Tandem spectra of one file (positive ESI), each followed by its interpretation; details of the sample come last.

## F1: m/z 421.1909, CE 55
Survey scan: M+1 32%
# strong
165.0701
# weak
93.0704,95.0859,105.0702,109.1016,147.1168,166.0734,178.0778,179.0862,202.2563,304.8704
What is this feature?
Ion formula probably C28H25N2O2+. Estimated probability 0.51. tR 11.4 min.
Peak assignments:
  93.0704 C7H9+
  95.0859 C7H11+
  105.0702 C8H9+
  109.1016 C8H13+
  147.1168 C11H15+
  165.0701 C13H9+
  178.0778 C14H10+•
  179.0862 C14H11+

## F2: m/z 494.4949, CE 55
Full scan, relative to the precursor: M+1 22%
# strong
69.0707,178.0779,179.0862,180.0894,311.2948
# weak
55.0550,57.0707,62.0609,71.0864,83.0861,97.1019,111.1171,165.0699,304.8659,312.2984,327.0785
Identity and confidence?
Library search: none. Candidate ion formulas, none certain: C32H64NO2+ 0.48. By mass alone: 83.0861 C6H11+, 69.0707 C5H9+. tR 11.3 min.

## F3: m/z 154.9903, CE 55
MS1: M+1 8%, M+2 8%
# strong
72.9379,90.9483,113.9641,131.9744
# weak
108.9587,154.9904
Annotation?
Likely inorganic or metal-containing ion. Estimated probability 0.80. tR 11.3 min.

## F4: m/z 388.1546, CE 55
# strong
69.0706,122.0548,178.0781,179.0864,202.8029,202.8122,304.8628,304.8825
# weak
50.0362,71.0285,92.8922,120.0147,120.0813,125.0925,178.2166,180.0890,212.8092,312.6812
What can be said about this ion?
Ion formula probably C24H22NO4+. Much of the strong signal is not assigned to this ion. The spectrum may be mixed. tR 11.2 min.

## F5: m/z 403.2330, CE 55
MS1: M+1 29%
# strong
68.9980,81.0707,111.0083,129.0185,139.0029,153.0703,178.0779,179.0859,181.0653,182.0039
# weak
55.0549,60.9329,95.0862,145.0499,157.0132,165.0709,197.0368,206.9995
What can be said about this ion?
Ion formula probably C20H35O8+. Class: Carboxylic acids and derivatives. Estimated probability 0.86. tR 11.2 min.
Peak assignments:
  55.0549 C4H7+
  68.9980 C3HO2+
  81.0707 C6H9+
  95.0862 C7H11+
  111.0083 C5H3O3+
  129.0185 C5H5O4+
  145.0499 C6H9O4+
  153.0703 C12H9+
  157.0132 C6H5O5+
  165.0709 C13H9+
  178.0779 C14H10+•
  179.0859 C14H11+
  181.0653 C13H9O+
Candidates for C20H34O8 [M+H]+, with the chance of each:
  2-hydroxy-2-(2-oxo-2-tetradecanoyloxyethyl)butanedioic acid, CCCCCCCCCCCCCC(=O)OC(=O)CC(O)(CC(=O)O)C(=O)O: 7%
  CCCCC(CCCC)(CCCC)C(=O)OC(=O)CC(O)(CC(=O)O)C(=O)O: 5%
  none of these: 88%

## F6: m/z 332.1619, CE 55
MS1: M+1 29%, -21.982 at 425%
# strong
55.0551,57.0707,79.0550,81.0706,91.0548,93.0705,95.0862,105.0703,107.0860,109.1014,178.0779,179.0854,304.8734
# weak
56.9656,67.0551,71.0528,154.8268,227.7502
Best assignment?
Composition C20H23NNaO2+; not identified further. Another ion of the same compound would help confirm this. Estimated probability 0.94. tR 11.3 min.
Peak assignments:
  55.0551 C4H7+
  57.0707 C4H9+
  67.0551 C5H7+
  79.0550 C6H7+
  81.0706 C6H9+
  91.0548 C7H7+
  93.0705 C7H9+
  95.0862 C7H11+
  105.0703 C8H9+
  107.0860 C8H11+
  109.1014 C8H13+
  178.0779 C14H10+•
  179.0854 C14H11+

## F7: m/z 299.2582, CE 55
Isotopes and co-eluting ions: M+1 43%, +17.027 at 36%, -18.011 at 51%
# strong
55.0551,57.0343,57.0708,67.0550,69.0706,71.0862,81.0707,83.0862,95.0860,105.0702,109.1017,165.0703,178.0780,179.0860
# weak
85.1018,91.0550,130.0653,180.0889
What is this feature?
Composition C18H35O3+; not identified further. Estimated probability 0.99. tR 11.3 min.
Peak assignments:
  55.0551 C4H7+
  57.0343 C3H5O+
  57.0708 C4H9+
  67.0550 C5H7+
  69.0706 C5H9+
  71.0862 C5H11+
  81.0707 C6H9+
  83.0862 C6H11+
  85.1018 C6H13+
  91.0550 C7H7+
  95.0860 C7H11+
  105.0702 C8H9+
  109.1017 C8H13+

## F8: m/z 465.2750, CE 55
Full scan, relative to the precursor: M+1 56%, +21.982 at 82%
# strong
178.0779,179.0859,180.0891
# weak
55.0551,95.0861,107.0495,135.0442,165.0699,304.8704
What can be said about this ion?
Ion formula probably C28H37N2O4+. Class: Fluorenes. Estimated probability 0.74. tR 11.4 min.
Peak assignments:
  55.0551 C4H7+
  95.0861 C7H11+
  107.0495 C7H7O+
  135.0442 C8H7O2+
  165.0699 C13H9+
  178.0779 C14H10+•
  179.0859 C14H11+

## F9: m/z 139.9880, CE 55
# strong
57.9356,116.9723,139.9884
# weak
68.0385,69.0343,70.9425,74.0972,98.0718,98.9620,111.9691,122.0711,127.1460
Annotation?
Likely inorganic or metal-containing ion. Estimated probability 0.80. tR 11.3 min.

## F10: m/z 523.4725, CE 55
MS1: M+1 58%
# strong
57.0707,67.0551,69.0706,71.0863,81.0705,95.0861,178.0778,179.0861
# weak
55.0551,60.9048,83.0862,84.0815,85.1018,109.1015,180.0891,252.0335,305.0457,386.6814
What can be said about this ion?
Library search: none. No confident formula. By mass alone: 109.1015 C8H13+, 95.0861 C7H11+, 85.1018 C6H13+, 84.0815 C5H10N+, 83.0862 C6H11+, 81.0705 C6H9+, 71.0863 C5H11+, 69.0706 C5H9+. tR 11.4 min.

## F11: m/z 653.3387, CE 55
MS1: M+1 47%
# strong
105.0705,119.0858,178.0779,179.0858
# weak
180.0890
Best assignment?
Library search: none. No confident formula. By mass alone: 119.0858 C9H11+, 105.0705 C8H9+. tR 11.3 min.

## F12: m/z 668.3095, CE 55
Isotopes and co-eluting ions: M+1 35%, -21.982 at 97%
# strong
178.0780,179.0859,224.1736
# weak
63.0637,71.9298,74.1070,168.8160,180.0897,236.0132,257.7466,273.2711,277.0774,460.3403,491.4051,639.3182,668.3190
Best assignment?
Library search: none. No confident formula. tR 11.3 min.

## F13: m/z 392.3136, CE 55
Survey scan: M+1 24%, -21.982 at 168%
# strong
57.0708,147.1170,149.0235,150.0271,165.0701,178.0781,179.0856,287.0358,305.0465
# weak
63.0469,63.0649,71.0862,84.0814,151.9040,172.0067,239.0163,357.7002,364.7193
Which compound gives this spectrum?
Ion formula probably C22H43NNaO3+. Another ion of the same compound would help confirm this. tR 11.4 min.

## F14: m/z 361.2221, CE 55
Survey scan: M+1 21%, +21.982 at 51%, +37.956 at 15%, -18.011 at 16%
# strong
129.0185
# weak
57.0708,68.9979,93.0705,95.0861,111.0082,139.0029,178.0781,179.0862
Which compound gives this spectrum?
Likely Tributyl citrate, CCCCOC(=O)CC(O)(CC(=O)OCCCC)C(=O)OCCCC or a close isomer (C18H32O7, [M+H]+). Class: Carboxylic acids and derivatives. Estimated probability 0.80. tR 11.4 min.
Peak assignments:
  57.0708 C4H9+
  68.9979 C3HO2+
  93.0705 C7H9+
  95.0861 C7H11+
  111.0082 C5H3O3+
  129.0185 C5H5O4+
  179.0862 C14H11+
Candidates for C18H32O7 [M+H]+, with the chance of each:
  Tributyl citrate, CCCCOC(=O)CC(O)(CC(=O)OCCCC)C(=O)OCCCC: 37%
  dibutyl 2-(1-butylperoxyethenyl)-2-hydroxybutanedioate, C=C(OOCCCC)C(O)(CC(=O)OCCCC)C(=O)OCCCC: 8%
  tris(2-methylpropyl) 2-hydroxypropane-1,2,3-tricarboxylate, CC(C)COC(=O)CC(O)(CC(=O)OCC(C)C)C(=O)OCC(C)C: 4%
  none of these: 51%

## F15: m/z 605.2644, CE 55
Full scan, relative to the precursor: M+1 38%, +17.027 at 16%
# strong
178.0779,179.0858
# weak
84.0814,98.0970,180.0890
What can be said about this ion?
Tentatively CN(C(=O)OCC1c2ccccc2-c2ccccc21)C(CCCCNC(=O)OCC1c2ccccc2-c2ccccc21)C(=O)O or a related isomer (C37H36N2O6, [M+H]+). Class: Fluorenes. Estimated probability 0.51. tR 11.4 min.
Peak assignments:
  84.0814 C5H10N+
  98.0970 C6H12N+
  178.0779 C14H10+•
  179.0858 C14H11+
Candidates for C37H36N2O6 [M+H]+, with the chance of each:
  CN(C(=O)OCC1c2ccccc2-c2ccccc21)C(CCCCNC(=O)OCC1c2ccccc2-c2ccccc21)C(=O)O: 41%
  CN(CCCCC(NC(=O)OCC1c2ccccc2-c2ccccc21)C(=O)O)C(=O)OCC1c2ccccc2-c2ccccc21 (in silico): 4%
  none of these: 55%

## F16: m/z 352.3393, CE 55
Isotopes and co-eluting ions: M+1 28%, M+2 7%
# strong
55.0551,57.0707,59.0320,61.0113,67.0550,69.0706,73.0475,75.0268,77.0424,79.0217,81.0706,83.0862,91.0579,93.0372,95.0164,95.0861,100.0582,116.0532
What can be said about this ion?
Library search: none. No confident formula. By mass alone: 95.0861 C7H11+, 83.0862 C6H11+, 81.0706 C6H9+, 69.0706 C5H9+, 67.0550 C5H7+. tR 11.3 min.

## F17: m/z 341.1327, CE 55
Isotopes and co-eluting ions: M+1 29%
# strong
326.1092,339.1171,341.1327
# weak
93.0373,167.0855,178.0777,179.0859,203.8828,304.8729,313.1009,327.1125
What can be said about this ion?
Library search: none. Candidate ion formulas, none certain: C19H21N2O2S+ 0.15. tR 11.3 min.

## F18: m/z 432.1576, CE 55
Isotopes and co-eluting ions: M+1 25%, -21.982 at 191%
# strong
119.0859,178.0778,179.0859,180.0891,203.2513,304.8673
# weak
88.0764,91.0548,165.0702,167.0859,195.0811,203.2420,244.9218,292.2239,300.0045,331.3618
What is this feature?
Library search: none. No confident formula. By mass alone: 119.0859 C9H11+, 91.0548 C7H7+. tR 11.2 min.

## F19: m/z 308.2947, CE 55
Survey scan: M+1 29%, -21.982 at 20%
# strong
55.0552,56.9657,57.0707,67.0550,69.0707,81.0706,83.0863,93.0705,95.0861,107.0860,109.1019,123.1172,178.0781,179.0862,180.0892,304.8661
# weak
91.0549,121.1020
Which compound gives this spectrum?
Composition C20H38NO+; not identified further. Estimated probability 0.98. tR 11.2 min.
Peak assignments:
  55.0552 C4H7+
  57.0707 C4H9+
  67.0550 C5H7+
  69.0707 C5H9+
  81.0706 C6H9+
  83.0863 C6H11+
  91.0549 C7H7+
  93.0705 C7H9+
  95.0861 C7H11+
  107.0860 C8H11+
  109.1019 C8H13+
  121.1020 C9H13+
  123.1172 C9H15+

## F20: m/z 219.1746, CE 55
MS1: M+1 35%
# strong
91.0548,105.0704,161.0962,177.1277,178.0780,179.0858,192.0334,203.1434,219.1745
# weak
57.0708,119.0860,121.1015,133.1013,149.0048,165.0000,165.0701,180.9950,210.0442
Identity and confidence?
Composition C15H23O+; not identified further. Much of the strong signal is not assigned to this ion. tR 11.3 min.

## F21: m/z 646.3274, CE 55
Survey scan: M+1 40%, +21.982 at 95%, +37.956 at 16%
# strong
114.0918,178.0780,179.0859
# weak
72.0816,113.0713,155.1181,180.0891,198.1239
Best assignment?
Ion formula probably C40H44N3O5+. Estimated probability 0.51. tR 11.3 min.
Peak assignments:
  72.0816 C4H10N+
  113.0713 C5H9N2O+
  114.0918 C6H12NO+
  155.1181 C8H15N2O+
  178.0780 C14H10+•
  179.0859 C14H11+
  198.1239 C9H16N3O2+

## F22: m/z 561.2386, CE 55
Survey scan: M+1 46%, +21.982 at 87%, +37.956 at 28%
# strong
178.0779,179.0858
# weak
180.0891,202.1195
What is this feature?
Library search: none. No confident formula. tR 11.3 min.

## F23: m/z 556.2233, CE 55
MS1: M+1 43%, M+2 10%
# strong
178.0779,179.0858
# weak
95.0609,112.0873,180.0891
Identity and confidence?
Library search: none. No confident formula. By mass alone: 112.0873 C5H10N3+, 95.0609 C5H7N2+. tR 11.4 min.

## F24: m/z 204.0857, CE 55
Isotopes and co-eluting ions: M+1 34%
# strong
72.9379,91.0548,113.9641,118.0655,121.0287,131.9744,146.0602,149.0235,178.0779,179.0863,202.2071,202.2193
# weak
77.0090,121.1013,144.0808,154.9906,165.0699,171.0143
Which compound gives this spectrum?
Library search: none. No confident formula. By mass alone: 118.0655 C8H8N+, 91.0548 C7H7+. tR 11.4 min.

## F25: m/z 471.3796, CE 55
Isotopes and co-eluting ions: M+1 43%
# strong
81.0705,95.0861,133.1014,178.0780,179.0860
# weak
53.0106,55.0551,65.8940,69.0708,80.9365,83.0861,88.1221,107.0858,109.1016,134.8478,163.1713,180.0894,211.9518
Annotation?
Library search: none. No confident formula. By mass alone: 133.1014 C10H13+, 109.1016 C8H13+, 107.0858 C8H11+, 95.0861 C7H11+, 83.0861 C6H11+, 81.0705 C6H9+. tR 11.4 min.

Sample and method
Organism: Bacteroides thetaiotaomicron
Instrument: Thermo Q-Exactive HF
Study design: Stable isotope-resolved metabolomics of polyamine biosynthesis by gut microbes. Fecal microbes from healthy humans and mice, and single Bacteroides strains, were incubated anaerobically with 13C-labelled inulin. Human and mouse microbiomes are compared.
Strain: ATCC 29148
Treatment: 13C-labelled inulin tracer
Method: Fmoc-derivatization-LC-HRMS
Material: microbial cells
Time: 24 h
Study: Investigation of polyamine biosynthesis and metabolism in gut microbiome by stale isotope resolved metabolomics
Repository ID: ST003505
